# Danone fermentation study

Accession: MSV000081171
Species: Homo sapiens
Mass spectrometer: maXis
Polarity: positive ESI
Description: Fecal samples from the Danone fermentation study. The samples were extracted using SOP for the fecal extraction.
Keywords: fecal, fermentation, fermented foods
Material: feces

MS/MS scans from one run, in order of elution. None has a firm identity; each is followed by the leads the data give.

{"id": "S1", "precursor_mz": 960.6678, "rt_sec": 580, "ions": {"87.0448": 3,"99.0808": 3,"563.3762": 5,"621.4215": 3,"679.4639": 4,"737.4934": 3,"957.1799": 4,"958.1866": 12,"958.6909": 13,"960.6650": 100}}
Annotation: Small ions: 99.0808 C6H11O+, 87.0448 C4H7O2+. No formula scored well. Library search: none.

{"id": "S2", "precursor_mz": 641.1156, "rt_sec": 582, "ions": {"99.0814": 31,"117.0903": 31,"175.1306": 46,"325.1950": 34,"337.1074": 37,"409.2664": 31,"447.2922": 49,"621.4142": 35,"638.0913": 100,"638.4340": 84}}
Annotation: Ion formula probably C30H25O16+. A better scan would help confirm this. Much of the strong signal is not assigned to this ion.

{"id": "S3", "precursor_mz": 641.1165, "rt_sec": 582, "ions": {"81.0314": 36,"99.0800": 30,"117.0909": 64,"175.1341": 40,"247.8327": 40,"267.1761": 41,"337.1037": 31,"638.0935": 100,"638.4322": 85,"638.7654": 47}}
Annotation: Ion formula probably C30H25O16+. A better scan would help confirm this. Much of the strong signal is not assigned to this ion.

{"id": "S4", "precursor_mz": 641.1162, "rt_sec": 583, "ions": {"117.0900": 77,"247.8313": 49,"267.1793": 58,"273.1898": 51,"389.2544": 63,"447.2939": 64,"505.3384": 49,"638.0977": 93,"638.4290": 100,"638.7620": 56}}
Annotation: Ion formula probably C30H25O16+. A better scan would help confirm this. Much of the strong signal is not assigned to this ion.

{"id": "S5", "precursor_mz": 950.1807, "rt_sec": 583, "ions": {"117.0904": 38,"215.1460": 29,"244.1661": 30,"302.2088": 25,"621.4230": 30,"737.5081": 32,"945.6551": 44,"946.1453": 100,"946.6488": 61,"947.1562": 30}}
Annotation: No formula scored well. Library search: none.

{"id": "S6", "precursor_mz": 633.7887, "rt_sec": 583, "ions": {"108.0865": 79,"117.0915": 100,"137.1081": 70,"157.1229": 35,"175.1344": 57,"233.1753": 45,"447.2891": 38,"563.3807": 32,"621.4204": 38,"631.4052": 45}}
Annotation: Small ions: 157.1229 C9H17O2+, 137.1081 C8H13N2+, 117.0915 C6H13O2+. No formula scored well. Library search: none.

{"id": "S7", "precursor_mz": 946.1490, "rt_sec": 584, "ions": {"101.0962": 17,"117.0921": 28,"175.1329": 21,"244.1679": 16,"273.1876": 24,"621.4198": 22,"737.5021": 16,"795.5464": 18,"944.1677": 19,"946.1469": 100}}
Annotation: Small ions: 101.0962 C6H13O+. No formula scored well. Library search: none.

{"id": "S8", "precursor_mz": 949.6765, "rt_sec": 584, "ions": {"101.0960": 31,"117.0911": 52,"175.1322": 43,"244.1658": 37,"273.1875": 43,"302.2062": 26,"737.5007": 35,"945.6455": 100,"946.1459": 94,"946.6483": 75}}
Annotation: Small ions: 117.0911 C6H13O2+, 101.0960 C6H13O+. No formula scored well. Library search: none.

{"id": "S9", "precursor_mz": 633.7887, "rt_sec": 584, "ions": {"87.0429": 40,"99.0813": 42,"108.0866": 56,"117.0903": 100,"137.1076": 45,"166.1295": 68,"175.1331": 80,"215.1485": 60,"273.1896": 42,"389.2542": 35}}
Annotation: Small ions: 137.1076 C8H13N2+. No formula scored well. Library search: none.

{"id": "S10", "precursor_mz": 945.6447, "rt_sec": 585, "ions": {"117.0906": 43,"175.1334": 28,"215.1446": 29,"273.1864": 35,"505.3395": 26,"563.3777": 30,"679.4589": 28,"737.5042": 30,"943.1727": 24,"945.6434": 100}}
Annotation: No formula scored well. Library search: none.

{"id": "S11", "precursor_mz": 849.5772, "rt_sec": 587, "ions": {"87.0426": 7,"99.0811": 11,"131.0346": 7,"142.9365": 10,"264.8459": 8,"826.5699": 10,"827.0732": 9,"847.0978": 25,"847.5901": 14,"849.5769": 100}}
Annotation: Small ions: 99.0811 C6H11O+. No formula scored well. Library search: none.

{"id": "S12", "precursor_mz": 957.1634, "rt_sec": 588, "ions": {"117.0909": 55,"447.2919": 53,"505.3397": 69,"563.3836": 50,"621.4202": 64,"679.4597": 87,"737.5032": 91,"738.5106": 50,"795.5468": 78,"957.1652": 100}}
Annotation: Small ions: 117.0909 C6H13O2+. No formula scored well. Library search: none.

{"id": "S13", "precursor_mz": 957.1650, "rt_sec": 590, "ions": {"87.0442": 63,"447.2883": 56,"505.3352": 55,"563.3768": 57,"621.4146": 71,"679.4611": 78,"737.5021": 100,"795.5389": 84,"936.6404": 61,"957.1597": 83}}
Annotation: Small ions: 87.0442 C4H7O2+. No formula scored well. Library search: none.

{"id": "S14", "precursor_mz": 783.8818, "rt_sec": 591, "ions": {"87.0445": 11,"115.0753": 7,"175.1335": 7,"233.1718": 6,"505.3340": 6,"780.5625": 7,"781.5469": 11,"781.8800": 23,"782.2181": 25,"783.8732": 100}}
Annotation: Small ions: 115.0753 C6H11O2+, 87.0445 C4H7O2+. No formula scored well. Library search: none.

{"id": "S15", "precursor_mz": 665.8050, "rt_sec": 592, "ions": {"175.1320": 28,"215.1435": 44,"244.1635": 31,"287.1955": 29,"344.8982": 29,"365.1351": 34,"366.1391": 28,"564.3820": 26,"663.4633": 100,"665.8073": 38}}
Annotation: Reads as inorganic or metal-containing ion. A better scan would help confirm this. Confidence 0.78.

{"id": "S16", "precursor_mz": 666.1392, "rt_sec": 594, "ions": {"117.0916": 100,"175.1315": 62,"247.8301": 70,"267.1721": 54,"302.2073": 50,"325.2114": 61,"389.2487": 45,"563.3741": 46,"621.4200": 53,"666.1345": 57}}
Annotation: Reads as inorganic or metal-containing ion. A better scan would help confirm this. Confidence 0.74.

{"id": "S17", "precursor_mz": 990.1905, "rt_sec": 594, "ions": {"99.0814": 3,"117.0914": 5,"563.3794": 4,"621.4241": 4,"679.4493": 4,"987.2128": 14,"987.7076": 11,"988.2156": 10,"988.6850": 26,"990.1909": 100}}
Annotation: Small ions: 117.0914 C6H13O2+. No formula scored well. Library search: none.

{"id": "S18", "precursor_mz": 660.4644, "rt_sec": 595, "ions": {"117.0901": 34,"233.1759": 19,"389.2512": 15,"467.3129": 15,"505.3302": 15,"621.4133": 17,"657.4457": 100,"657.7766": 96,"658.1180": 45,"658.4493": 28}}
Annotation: No formula scored well. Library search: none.

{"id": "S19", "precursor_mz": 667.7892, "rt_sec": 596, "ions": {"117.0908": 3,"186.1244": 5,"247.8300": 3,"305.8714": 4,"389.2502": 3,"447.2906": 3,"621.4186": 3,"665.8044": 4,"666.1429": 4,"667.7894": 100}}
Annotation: Reads as inorganic or metal-containing ion. A better scan would help confirm this. Confidence 0.78.

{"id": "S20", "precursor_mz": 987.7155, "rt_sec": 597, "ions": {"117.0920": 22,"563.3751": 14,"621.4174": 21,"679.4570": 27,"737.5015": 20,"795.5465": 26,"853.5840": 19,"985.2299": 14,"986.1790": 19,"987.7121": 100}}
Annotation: No formula scored well. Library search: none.

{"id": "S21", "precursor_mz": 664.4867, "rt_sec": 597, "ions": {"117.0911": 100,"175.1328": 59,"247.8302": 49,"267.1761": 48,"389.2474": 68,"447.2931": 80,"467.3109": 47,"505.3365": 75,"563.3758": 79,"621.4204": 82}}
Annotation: Small ions: 117.0911 C6H13O2+. No formula scored well. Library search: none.

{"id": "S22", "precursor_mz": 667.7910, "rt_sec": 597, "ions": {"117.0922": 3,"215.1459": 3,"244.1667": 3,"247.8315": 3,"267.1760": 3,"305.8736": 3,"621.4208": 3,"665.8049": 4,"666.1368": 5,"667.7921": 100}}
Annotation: Reads as inorganic or metal-containing ion. A better scan would help confirm this. Confidence 0.78.

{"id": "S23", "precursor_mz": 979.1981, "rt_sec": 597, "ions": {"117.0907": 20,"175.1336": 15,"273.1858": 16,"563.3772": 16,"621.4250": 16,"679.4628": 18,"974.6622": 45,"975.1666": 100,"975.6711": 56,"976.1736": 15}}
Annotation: No formula scored well. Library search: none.

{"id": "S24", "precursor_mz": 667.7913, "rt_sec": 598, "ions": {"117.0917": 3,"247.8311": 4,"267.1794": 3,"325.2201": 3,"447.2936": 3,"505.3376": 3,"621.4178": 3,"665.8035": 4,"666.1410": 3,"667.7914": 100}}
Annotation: Reads as inorganic or metal-containing ion. A better scan would help confirm this. Confidence 0.78.

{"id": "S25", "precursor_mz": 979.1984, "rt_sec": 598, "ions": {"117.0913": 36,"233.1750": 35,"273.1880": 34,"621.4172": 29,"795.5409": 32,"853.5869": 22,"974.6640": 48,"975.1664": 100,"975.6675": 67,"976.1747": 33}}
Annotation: Small ions: 117.0913 C6H13O2+. No formula scored well. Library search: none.

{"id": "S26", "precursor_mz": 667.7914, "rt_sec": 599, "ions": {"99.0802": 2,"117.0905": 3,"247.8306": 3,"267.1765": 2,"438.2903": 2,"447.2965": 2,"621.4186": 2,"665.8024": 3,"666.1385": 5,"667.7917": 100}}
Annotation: Reads as inorganic or metal-containing ion. A better scan would help confirm this. Confidence 0.78.

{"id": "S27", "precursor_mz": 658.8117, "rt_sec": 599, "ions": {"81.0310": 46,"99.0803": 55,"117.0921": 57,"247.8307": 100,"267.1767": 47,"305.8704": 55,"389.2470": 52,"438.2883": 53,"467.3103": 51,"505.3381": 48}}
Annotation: Small ions: 99.0803 C6H11O+. No formula scored well. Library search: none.

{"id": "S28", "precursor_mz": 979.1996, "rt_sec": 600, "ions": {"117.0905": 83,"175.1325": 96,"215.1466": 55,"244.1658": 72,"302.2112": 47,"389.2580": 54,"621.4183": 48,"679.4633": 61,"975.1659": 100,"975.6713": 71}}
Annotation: No formula scored well. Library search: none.

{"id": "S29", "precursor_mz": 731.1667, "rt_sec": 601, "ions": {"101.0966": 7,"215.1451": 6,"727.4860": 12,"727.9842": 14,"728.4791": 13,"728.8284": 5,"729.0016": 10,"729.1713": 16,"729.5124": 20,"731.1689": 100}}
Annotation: Small ions: 101.0966 C6H13O+. No formula scored well. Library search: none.

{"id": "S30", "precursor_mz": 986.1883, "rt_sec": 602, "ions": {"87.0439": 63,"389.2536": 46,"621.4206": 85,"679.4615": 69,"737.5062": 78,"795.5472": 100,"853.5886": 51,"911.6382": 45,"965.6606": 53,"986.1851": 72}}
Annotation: Small ions: 87.0439 C4H7O2+. No formula scored well. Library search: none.
